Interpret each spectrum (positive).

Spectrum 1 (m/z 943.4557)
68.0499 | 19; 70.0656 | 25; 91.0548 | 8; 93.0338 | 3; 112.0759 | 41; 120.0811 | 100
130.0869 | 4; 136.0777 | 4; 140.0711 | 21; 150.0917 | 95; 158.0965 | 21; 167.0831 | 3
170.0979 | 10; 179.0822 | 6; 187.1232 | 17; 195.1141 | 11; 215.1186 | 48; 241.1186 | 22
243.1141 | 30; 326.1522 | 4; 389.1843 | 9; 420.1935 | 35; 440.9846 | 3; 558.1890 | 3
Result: By mass alone: 170.0979 C12H12N+, 158.0965 C11H12N+, 120.0811 C8H10N+, 91.0548 C7H7+, 70.0656 C4H8N+, 68.0499 C4H6N+. RT = 187 s

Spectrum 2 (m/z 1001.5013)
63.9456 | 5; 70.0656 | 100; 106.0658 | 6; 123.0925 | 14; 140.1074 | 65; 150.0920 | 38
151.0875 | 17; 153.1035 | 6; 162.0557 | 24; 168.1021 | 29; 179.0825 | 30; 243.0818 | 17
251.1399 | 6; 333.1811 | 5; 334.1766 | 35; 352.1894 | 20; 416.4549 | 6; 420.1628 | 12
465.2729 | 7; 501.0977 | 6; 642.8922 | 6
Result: By mass alone: 153.1035 C8H13N2O+, 150.0920 C9H12NO+, 123.0925 C7H11N2+, 106.0658 C7H8N+, 70.0656 C4H8N+. RT = 192 s

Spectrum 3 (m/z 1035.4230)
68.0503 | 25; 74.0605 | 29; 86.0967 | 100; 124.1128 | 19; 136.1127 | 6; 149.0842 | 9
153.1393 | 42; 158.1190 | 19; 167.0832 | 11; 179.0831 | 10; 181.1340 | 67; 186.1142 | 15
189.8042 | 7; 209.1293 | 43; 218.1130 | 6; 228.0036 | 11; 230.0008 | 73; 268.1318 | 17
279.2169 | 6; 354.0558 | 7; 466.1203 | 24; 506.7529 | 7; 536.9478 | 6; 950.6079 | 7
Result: By mass alone: 153.1393 C9H17N2+, 136.1127 C9H14N+, 124.1128 C8H14N+, 86.0967 C5H12N+, 74.0605 C3H8NO+, 68.0503 C4H6N+. RT = 289 s

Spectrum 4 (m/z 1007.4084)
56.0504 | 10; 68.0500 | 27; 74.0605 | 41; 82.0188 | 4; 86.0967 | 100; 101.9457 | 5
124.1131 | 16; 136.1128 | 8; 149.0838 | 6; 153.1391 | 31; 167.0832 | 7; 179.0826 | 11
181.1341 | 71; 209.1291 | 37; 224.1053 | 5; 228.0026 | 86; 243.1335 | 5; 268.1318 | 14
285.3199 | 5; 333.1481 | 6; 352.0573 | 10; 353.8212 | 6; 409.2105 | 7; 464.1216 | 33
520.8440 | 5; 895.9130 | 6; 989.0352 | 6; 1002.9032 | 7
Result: By mass alone: 153.1391 C9H17N2+, 136.1128 C9H14N+, 124.1131 C8H14N+, 86.0967 C5H12N+, 74.0605 C3H8NO+, 68.0500 C4H6N+, 56.0504 C3H6N+. RT = 291 s

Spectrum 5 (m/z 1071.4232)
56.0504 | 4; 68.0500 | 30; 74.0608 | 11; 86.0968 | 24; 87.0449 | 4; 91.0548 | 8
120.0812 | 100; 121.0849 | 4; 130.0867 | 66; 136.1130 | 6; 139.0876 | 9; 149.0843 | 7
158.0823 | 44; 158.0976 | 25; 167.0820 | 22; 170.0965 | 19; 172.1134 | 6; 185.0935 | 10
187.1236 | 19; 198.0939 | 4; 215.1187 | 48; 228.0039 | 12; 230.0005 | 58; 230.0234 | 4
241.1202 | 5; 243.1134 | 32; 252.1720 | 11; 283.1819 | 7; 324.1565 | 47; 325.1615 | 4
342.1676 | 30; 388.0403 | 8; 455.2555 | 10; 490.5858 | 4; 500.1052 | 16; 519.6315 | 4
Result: By mass alone: 172.1134 C12H14N+, 170.0965 C12H12N+, 158.0976 C11H12N+, 158.0823 C7H12NO3+, 139.0876 C7H11N2O+, 136.1130 C9H14N+, 120.0812 C8H10N+, 91.0548 C7H7+, 86.0968 C5H12N+, 74.0608 C3H8NO+, 68.0500 C4H6N+. RT = 292 s

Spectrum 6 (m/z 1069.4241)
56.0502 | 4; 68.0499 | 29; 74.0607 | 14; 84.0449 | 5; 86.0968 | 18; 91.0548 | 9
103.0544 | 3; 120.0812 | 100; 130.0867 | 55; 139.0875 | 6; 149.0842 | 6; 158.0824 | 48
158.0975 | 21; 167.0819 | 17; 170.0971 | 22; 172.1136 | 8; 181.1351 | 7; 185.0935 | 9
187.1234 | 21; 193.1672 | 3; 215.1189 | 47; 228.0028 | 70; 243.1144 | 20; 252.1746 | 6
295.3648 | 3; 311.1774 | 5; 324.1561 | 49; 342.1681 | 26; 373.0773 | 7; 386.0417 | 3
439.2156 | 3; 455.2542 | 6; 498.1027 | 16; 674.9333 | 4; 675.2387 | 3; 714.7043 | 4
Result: By mass alone: 170.0971 C12H12N+, 158.0975 C11H12N+, 158.0824 C7H12NO3+, 139.0875 C7H11N2O+, 120.0812 C8H10N+, 91.0548 C7H7+, 86.0968 C5H12N+, 74.0607 C3H8NO+, 68.0499 C4H6N+. RT = 293 s

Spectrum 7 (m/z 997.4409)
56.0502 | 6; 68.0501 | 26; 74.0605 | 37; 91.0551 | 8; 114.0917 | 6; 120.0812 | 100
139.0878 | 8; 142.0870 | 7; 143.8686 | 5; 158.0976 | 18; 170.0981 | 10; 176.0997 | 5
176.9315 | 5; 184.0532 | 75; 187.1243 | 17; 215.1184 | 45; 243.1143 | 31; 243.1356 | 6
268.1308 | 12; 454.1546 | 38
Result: By mass alone: 158.0976 C11H12N+, 142.0870 C7H12NO2+, 139.0878 C7H11N2O+, 120.0812 C8H10N+, 91.0551 C7H7+, 74.0605 C3H8NO+, 68.0501 C4H6N+, 56.0502 C3H6N+. RT = 293 s

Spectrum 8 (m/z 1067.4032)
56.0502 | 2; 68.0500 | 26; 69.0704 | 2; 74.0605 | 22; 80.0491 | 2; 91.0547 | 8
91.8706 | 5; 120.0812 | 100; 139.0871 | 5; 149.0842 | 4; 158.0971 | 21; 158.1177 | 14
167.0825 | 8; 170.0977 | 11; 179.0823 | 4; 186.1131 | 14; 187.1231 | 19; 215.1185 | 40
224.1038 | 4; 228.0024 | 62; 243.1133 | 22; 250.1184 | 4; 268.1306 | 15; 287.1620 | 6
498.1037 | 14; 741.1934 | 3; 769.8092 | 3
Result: By mass alone: 170.0977 C12H12N+, 158.0971 C11H12N+, 139.0871 C7H11N2O+, 120.0812 C8H10N+, 91.0547 C7H7+, 74.0605 C3H8NO+, 68.0500 C4H6N+. RT = 299 s

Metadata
Source: Cyanobacteria
MS platform: Q Exactive
Method: Q Exactive positive, data-dependent top 4
Data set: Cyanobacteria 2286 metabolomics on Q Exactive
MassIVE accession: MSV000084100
